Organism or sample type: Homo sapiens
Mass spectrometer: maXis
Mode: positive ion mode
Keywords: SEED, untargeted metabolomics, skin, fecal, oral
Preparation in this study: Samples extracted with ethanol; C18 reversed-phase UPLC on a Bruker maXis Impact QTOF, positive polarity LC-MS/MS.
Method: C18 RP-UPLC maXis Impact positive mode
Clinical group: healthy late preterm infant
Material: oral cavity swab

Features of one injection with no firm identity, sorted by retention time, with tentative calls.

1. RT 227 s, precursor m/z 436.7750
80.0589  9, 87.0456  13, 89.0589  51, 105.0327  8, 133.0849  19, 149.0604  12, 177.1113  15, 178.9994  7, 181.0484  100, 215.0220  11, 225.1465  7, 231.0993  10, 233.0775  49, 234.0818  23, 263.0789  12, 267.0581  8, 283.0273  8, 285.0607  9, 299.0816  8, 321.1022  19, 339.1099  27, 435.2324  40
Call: Fragments with one fitting formula: 89.0589 C4H9O2+, 87.0456 C4H7O2+. Possible markers: 89.0589 (polyethylene glycol unit).

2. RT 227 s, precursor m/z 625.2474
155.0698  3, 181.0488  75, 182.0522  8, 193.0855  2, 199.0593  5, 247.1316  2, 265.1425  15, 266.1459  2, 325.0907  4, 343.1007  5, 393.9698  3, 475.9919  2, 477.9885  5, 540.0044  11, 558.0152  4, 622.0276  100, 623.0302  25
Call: Tentative composition C30H41O14+. Much of the strong signal is not assigned to this ion.

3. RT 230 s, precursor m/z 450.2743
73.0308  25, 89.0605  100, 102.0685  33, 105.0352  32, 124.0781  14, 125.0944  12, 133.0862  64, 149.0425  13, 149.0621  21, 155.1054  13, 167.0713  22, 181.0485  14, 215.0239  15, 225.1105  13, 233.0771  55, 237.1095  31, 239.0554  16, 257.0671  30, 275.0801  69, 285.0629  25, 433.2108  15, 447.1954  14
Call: Fragments with one fitting formula: 89.0605 C4H9O2+. Possible markers: 89.0605 (polyethylene glycol unit).

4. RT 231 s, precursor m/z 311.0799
92.0501  22 "C6H6N+ (piece *c1ccc(N)cc1)", 93.0550  2, 108.0445  36 "C6H6NO+", 109.0476  2, 110.0600  3, 125.0580  2, 127.0503  4, 141.0529  4, 149.0592  2, 154.0606  10 "C6H8N3O2+ (piece *Nc1cc(OC)nc(OC)n1)", 155.0680  8, 156.0110  41 "C6H6NO2S+ (piece *S(=O)(=O)c1ccc(N)cc1)", 156.0763  100 "C6H10N3O2+ (piece *Nc1cc(OC)nc(OC)n1)", 157.0140  3, 157.0790  7, 173.0578  8, 218.0218  8, 230.0793  5, 245.1024  12 "C12H13N4O2+ loss of H2O2S", 311.0796  19 "C12H15N4O4S+ precursor"
Call: [M+H]+ of C12H14N4O4S, probably Sulfadimethoxine, COc1cc(NS(=O)(=O)c2ccc(N)cc2)nc(OC)n1. Likely class: Benzene and substituted derivatives.
Structure candidates for C12H14N4O4S [M+H]+, most likely first: Sulfadimethoxine, COc1cc(NS(=O)(=O)c2ccc(N)cc2)nc(OC)n1, p=79%; sulphamoprine, COc1cc(OC)nc(NS(=O)(=O)c2ccc(N)cc2)n1, p=9%; Sulfadoxine, COc1ncnc(NS(=O)(=O)c2ccc(N)cc2)c1OC, p=5%; not listed, p=7%

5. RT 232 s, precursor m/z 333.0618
105.0342  27 "C7H5O+", 106.0378  2, 125.0595  2, 149.0593  100 "C9H9O2+", 150.0627  11, 197.0106  2, 215.0224  4, 333.0611  6 "C12H14N4NaO4S+ precursor"
Call: [M+Na]+ of C12H14N4O4S, probably Sulfadimethoxine, COc1cc(NS(=O)(=O)c2ccc(N)cc2)nc(OC)n1. Likely class: Benzene and substituted derivatives. Another ion of the same compound would help confirm this.

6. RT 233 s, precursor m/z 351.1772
105.0357  4, 123.0422  4, 149.0598  3, 159.0811  3, 163.0730  4, 179.0003  3, 209.0750  3, 215.0195  5, 233.0677  4, 235.0935  100 "C11H16NaO4+", 236.0972  9, 249.1122  3, 251.1228  4 "C12H20NaO4+", 277.1049  19 "C13H18NaO5+ loss of C4H10O", 293.1362  9, 332.2216  12, 333.2050  18, 334.2053  4, 335.1949  4, 349.1601  17, 349.1967  11, 351.1756  85 "C17H28NaO6+ precursor"
Call: Tentative composition C17H28NaO6+.

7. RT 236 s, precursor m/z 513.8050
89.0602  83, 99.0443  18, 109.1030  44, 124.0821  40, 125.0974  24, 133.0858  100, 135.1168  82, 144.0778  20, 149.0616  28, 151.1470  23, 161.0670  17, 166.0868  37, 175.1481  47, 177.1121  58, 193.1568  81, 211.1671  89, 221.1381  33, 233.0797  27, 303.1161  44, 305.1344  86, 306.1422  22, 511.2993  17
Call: Fragments with one fitting formula: 89.0602 C4H9O2+. Possible markers: 89.0602 (polyethylene glycol unit).

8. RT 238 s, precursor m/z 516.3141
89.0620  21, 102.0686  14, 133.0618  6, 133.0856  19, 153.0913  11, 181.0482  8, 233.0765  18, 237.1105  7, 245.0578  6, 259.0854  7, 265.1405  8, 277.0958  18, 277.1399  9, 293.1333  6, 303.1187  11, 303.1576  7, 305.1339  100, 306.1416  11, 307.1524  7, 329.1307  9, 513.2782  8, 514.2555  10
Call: Tentative composition C26H46NO9+. This scan alone may not settle the call. Much of the strong signal is not assigned to this ion.
